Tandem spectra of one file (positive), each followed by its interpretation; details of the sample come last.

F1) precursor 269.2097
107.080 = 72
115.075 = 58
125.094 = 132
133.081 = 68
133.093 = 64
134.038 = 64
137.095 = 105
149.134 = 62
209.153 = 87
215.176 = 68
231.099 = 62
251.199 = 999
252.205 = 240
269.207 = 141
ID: Tentative composition C16H29O3+. A better scan would help confirm this. (p = 0.78). It comes off at 4.6 min.
Fragment ions: 115.075 C6H11O2+; 125.094 C8H13O+; 137.095 C9H13O+; 209.153 C13H21O2+ (loss of C3H8O); 215.176 C16H23+ (loss of 3 H2O); 251.199 C16H27O2+ (loss of H2O); 269.207 C16H29O3+ (precursor)

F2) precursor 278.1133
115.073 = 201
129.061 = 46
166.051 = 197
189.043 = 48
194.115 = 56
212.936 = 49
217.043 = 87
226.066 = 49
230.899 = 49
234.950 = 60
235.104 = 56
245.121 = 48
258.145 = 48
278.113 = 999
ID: Ion formula C16H17NNaO2+; adduct and structure open. Another ion of the same compound would help confirm this. It comes off at 4.7 min.

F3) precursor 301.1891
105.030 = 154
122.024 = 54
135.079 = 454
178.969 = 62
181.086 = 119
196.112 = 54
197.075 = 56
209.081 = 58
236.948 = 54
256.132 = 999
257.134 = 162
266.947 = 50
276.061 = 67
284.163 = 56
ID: C18H25N2O2+; most likely C18H24N2O2 as [M+H]+. No structure assigned. A better scan would help confirm this. (p = 0.78). It comes off at 4.7 min.
Fragment ions: 122.024 C6H4NO2+; 135.079 C9H11O+; 196.112 C14H14N+; 256.132 C16H18NO2+ (loss of C2H7N); 284.163 C18H22NO2+ (loss of NH3)

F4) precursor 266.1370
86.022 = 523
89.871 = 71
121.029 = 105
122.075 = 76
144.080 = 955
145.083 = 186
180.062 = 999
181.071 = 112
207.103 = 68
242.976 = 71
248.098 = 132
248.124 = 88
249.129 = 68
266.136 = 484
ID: Tentative composition C14H20NO4+. A better scan would help confirm this. (p = 0.82). It comes off at 4.7 min.
Fragment ions: 86.022 C3H4NO2+; 144.080 C10H10N+; 248.124 C14H18NO3+ (loss of H2O); 266.136 C14H20NO4+ (precursor)

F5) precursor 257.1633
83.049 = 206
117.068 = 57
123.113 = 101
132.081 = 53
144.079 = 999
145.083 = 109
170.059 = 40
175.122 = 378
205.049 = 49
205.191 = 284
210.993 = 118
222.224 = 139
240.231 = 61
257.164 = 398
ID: Ranked ion formulas (unconfirmed): C16H21N2O+, score 0.35. By mass alone: 132.081 C9H10N+. It comes off at 4.8 min.

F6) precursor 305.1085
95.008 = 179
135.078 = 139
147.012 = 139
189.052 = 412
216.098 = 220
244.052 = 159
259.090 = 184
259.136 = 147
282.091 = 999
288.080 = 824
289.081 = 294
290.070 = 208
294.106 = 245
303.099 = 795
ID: Losses from the precursor: NH3 to 288.080. It comes off at 4.9 min.

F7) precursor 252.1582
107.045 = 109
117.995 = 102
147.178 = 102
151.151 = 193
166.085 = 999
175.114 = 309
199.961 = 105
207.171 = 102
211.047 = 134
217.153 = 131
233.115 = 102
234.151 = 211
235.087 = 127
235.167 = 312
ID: Ion formula C14H22NO3+; adduct and structure open. A better scan would help confirm this. Much of the strong signal is not assigned to this ion. It comes off at 5.0 min.

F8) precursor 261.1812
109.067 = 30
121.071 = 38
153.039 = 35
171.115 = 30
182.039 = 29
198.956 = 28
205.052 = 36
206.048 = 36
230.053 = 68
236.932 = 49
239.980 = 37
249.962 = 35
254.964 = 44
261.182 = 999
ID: By mass alone: 171.115 C13H15+. It comes off at 5.0 min.

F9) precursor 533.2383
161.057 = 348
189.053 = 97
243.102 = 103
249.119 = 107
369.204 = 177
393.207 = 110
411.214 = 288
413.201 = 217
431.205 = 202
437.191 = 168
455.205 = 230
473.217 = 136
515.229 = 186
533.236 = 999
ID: Tentative composition C28H37O10+. (p = 0.60). It comes off at 5.0 min.
Candidates for C28H36O10 [M+H]+, with the chance of each: Nomilinic acid, CC(=O)OC(CC(=O)O)C1(C)C(C(C)(C)O)CC(=O)C2(C)C1CCC1(C)C(c3ccoc3)OC(=O)C3OC312 (0.38); CC(=O)OC1CC(=O)OC(C)(C)C2CC(=O)C3(C)C(CCC(C)(C(O)c4ccoc4)C34OC4C(=O)O)C12C (0.05); CC(=O)OC1CC(=O)OCC12C(C(C)(C)O)CC(O)C1(C)C2CCC2(C)C(c3ccoc3)OC(=O)C3OC321 (0.03); something else (0.54)
Fragment ions: 189.053 C11H9O3+; 369.204 C23H29O4+; 411.214 C25H31O5+; 431.205 C24H31O7+; 437.191 C26H29O6+ (loss of C2H8O4); 455.205 C26H31O7+ (loss of C2H6O3); 473.217 C26H33O8+ (loss of C2H4O2); 533.236 C28H37O10+ (precursor)

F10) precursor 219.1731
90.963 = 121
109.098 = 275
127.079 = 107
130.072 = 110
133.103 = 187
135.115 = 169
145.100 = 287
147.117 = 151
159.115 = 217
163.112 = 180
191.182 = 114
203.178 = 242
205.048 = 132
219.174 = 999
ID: Ion formula C15H23O+; adduct and structure open. It comes off at 5.1 min.

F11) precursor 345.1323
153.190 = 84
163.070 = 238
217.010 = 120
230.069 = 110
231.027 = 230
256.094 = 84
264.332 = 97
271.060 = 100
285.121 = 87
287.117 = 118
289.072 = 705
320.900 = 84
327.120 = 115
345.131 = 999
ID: Tentative composition C19H21O6+. A better scan would help confirm this. It comes off at 5.1 min.

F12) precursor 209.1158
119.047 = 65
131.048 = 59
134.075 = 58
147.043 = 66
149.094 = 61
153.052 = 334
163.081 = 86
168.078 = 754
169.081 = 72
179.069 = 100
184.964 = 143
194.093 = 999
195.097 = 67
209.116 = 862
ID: Ion formula C12H17O3+; adduct and structure open. Likely class: Phenol ethers. (p = 1.00). It comes off at 5.2 min.
Fragment ions: 119.047 C8H7O+ (loss of C4H10O2); 131.048 C9H7O+ (loss of C3H10O2); 147.043 C9H7O2+ (loss of C3H10O); 149.094 C10H13O+ (loss of C2H4O2); 153.052 C8H9O3+ (loss of C4H8); 179.069 C10H11O3+ (loss of C2H6); 209.116 C12H17O3+ (precursor)

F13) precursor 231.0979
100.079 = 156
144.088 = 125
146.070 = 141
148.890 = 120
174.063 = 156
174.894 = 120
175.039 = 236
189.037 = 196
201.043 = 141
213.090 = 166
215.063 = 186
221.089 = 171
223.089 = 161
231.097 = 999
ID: Tentative composition C12H16NaO3+. Another ion of the same compound would help confirm this. It comes off at 5.3 min.

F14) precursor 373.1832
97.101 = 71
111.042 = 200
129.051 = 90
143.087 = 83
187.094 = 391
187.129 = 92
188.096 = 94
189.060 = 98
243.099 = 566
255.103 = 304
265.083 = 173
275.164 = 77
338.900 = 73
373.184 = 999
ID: Tentative composition C18H29O8+. A better scan would help confirm this. (p = 0.87). It comes off at 5.3 min.
Fragment ions: 97.101 C7H13+; 111.042 C6H7O2+; 187.094 C9H15O4+; 243.099 C15H15O3+; 255.103 C9H19O8+; 275.164 C17H23O3+ (loss of CH6O5); 373.184 C18H29O8+ (precursor)

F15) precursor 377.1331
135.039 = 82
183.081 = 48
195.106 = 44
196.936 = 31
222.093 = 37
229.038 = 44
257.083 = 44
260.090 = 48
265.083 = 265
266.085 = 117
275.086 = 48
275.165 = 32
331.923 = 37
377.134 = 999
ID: Tentative composition C21H22NaO5+. A better scan would help confirm this. It comes off at 5.3 min.

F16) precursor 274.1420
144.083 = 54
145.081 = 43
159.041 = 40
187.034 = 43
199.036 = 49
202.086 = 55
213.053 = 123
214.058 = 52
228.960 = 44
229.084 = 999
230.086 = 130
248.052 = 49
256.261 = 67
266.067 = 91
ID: Tentative composition C16H20NO3+. A better scan would help confirm this. (p = 0.83). It comes off at 5.4 min.
Fragment ions: 229.084 C14H13O3+ (loss of C2H7N)

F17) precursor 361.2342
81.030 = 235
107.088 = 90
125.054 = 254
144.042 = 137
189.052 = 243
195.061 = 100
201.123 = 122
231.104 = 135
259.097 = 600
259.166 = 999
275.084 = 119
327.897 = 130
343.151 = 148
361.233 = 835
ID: Tentative composition C20H34NaO4+. It comes off at 5.5 min.

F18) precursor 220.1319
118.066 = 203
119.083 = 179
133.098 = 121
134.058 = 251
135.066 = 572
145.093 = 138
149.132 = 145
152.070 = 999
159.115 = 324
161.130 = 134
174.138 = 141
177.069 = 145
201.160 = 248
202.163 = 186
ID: C13H18NO2+; most likely C13H17NO2 as [M+H]+. No structure assigned. A better scan would help confirm this. (p = 0.87). It comes off at 5.6 min.
Fragment ions: 134.058 C8H8NO+ (loss of C5H10O); 149.132 C11H17+ (loss of C2HNO2); 152.070 C8H10NO2+ (loss of C5H8); 159.115 C12H15+ (loss of CH3NO2); 161.130 C12H17+ (loss of CHNO2)

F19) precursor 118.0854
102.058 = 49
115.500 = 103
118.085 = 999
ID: Tentative composition C5H12NO2+. A better scan would help confirm this. It comes off at 5.7 min.

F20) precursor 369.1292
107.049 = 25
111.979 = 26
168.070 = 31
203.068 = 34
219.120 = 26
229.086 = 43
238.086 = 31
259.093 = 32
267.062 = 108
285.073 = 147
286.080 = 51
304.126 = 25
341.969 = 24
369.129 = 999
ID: Ion formula C19H22NaO6+; adduct and structure open. A better scan would help confirm this. It comes off at 5.8 min.

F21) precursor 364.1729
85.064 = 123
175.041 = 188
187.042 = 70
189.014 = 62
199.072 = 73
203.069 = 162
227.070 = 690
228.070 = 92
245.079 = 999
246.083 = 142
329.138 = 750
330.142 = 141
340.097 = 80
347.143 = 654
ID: Tentatively CC(C)CC(=O)OC1C(O)c2c(ccc3ccc(=O)oc23)OC1(C)C or a related isomer (C19H22O6, [M+NH4]+). Likely class: Coumarins and derivatives. (p = 0.51). It comes off at 5.9 min.
Candidates for C19H22O6 [M+NH4]+, with the chance of each: CC(C)CC(=O)OC1C(O)c2c(ccc3ccc(=O)oc23)OC1(C)C (0.34); CC(C)CC(=O)OC1c2c(ccc3ccc(=O)oc23)OC(C)(C)C1O (0.08); CCC(C)C(=O)OC1C(O)c2c(ccc3ccc(=O)oc23)OC1(C)C (0.06); CCC(C)C(=O)OC1c2c(ccc3ccc(=O)oc23)OC(C)(C)C1O (0.03); something else (0.49)
Fragment ions: 85.064 C5H9O+; 203.069 C12H11O3+; 245.079 C14H13O4+; 329.138 C19H21O5+ (loss of H2O + NH3); 347.143 C19H23O6+ (loss of NH3)

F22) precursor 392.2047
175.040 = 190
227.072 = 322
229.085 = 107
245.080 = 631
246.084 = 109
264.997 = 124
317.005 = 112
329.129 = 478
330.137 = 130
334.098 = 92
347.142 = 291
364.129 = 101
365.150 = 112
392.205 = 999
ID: Tentative composition C21H30NO6+. A better scan would help confirm this. It comes off at 5.9 min.

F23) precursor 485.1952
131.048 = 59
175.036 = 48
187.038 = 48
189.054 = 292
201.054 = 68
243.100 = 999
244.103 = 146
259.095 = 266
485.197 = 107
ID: Tentative composition C30H29O6+. Likely class: Coumarins and derivatives. (p = 0.84). It comes off at 6.1 min.
Fragment ions: 131.048 C9H7O+; 175.036 C10H7O3+; 187.038 C11H7O3+; 189.054 C11H9O3+; 201.054 C12H9O3+; 243.100 C15H15O3+; 259.095 C15H15O4+; 485.197 C30H29O6+ (precursor)

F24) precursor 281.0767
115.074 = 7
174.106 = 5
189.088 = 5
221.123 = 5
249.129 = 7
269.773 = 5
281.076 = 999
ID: Ion formula C15H14NaO4+; adduct and structure open. Another ion of the same compound would help confirm this. It comes off at 6.1 min.

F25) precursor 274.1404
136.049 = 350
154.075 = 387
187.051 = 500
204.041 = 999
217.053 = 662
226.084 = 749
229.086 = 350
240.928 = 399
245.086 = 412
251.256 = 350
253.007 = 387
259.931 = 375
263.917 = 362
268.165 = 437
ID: Not annotated. It comes off at 6.6 min.

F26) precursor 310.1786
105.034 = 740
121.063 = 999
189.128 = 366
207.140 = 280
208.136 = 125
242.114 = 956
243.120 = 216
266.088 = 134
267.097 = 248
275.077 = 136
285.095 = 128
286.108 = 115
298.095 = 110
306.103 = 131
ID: Tentative composition C20H24NO2+. (p = 0.61). It comes off at 6.6 min.
Fragment ions: 105.034 C7H5O+; 121.063 C8H9O+; 242.114 C15H16NO2+ (loss of C5H8)

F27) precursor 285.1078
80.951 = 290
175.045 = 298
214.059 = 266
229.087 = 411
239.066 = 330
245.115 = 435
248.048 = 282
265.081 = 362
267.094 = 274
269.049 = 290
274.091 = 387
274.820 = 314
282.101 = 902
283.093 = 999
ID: Tentative composition C15H18NaO4+. A better scan would help confirm this. Much of the strong signal is not assigned to this ion. It comes off at 6.7 min.

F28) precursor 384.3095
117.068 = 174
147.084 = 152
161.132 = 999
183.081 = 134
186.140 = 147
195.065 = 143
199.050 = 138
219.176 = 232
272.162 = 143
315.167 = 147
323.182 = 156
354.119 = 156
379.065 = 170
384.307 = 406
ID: Ranked ion formulas (unconfirmed): C22H42NO4+, score 0.12. By mass alone: 161.132 C12H17+. It comes off at 6.7 min.

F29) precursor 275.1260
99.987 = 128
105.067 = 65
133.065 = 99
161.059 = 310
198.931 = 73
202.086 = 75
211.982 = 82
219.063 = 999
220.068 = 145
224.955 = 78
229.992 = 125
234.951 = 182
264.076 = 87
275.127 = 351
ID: C16H19O4+; most likely C16H18O4 as [M+H]+. No structure assigned. A better scan would help confirm this. (p = 0.82). It comes off at 6.8 min.
Candidates for C16H18O4 [M+H]+, with the chance of each: Coumurrayin, COc1cc(OC)c2ccc(=O)oc2c1CC=C(C)C (0.10); something else (0.90)
Fragment ions: 161.059 C10H9O2+; 219.063 C12H11O4+ (loss of C4H8); 275.127 C16H19O4+ (precursor)

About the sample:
Sample origin: Citrus sinensis
Acquired on: maXis 4G
Preparation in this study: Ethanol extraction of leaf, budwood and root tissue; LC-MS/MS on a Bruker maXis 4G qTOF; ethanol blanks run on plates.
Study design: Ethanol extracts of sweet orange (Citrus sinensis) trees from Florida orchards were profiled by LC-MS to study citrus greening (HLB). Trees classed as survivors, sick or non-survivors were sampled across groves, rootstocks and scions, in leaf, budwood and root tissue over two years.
Extract: ethanol
Health: Survivor
Setting: orchard grove
Genotype: rootstock Sour Orange
Strain: Parson Brown scion
Material: Roots
Disease rating: 2.5
Title: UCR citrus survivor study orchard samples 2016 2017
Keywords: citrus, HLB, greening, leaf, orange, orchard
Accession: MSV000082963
